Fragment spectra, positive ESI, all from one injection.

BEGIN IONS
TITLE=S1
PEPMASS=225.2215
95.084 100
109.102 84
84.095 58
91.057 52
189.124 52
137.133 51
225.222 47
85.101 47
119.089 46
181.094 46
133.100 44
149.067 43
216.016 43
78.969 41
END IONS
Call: Composition C15H29O+; not identified further. This scan alone may not settle the call. Much of the strong signal is not assigned to this ion. Elutes at 7.5 min.

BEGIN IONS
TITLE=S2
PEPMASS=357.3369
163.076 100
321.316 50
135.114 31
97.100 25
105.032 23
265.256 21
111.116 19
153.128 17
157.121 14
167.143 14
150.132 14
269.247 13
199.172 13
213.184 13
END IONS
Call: Ion formula probably C22H45O3+. This scan alone may not settle the call. Elutes at 7.7 min.

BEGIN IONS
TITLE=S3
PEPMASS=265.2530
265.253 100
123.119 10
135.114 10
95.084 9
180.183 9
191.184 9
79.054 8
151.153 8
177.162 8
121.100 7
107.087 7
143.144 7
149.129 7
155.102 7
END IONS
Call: Ion formula probably C18H33O+. Elutes at 7.8 min.

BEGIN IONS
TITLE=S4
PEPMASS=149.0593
149.059 100 C7H10NaO2+ precursor
105.031 29 C5H6NaO+ loss of C2H4O
116.974 10
111.101 5
END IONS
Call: Ion formula probably C7H10NaO2+. (p = 0.51). Elutes at 8.0 min.

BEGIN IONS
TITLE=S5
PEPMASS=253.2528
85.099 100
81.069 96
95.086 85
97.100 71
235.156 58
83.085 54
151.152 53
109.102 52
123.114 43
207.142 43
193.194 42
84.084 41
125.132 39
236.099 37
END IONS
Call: Ion formula probably C17H33O+. This scan alone may not settle the call. Much of the strong signal is not assigned to this ion. Elutes at 8.0 min.

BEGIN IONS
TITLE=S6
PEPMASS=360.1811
163.076 100 C10H11O2+ loss of C10H15NO3
164.078 19
105.033 11 C7H5O+
163.097 11 C7H15O4+ loss of C13H11NO
343.153 6
111.119 5 C8H15+
130.037 4
307.205 4
341.300 4
93.071 4
139.134 4
154.976 4
139.115 4
268.276 4
END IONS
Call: Ion formula probably C20H26NO5+. (p = 0.66). Elutes at 8.0 min.

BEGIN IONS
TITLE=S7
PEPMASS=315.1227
149.060 100 C9H9O2+ loss of C9H10O3
150.062 11
105.033 11 C7H5O+
132.102 8
297.168 7
125.955 7
233.069 7
183.103 6 C10H15O3+ loss of C8H4O2
90.056 6
295.240 6
217.189 5
227.180 5
95.078 5
271.205 5
END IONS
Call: [M+H]+ of C18H18O5; best candidate, uncertain: Diethylene glycol dibenzoate, O=C(OCCOCCOC(=O)c1ccccc1)c1ccccc1. This scan alone may not settle the call. (p = 0.50). Elutes at 8.2 min.
Candidates for C18H18O5 [M+H]+, with the chance of each: Diethylene glycol dibenzoate, O=C(OCCOCCOC(=O)c1ccccc1)c1ccccc1, p=50%; not listed, p=50%

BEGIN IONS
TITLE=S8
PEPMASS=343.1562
163.076 100 C10H11O2+ loss of C10H12O3
105.034 20 C7H5O+
164.079 19
309.225 10
173.137 10
327.194 9
165.021 8 C8H5O4+ loss of C12H18O
106.035 8
82.874 8
211.170 8
74.958 7
180.076 7
93.050 7
341.273 7
END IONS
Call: [M+H]+ of C20H22O5; probably Di(propylene glycol) dibenzoate, CC(COCC(C)OC(=O)c1ccccc1)OC(=O)c1ccccc1 or a near isomer. (p = 0.74). Elutes at 8.5 min.
Candidates for C20H22O5 [M+H]+, with the chance of each: Di(propylene glycol) dibenzoate, CC(COCC(C)OC(=O)c1ccccc1)OC(=O)c1ccccc1, p=45%; 2-(2-benzoyloxypropoxy)propyl benzoate, CC(COC(=O)c1ccccc1)OCC(C)OC(=O)c1ccccc1, p=6%; 3-(3-benzoyloxypropoxy)propyl benzoate, O=C(OCCCOCCCOC(=O)c1ccccc1)c1ccccc1, p=5%; not listed, p=44%

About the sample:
Organism: Homo sapiens
Instrument: maXis
Preparation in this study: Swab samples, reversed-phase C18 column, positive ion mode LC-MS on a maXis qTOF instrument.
Method: C18 column, positive mode, maXis
Material: skin swab, chest
Study: Surferbiome Morocco
Tags: surferbiome, americangut
Repository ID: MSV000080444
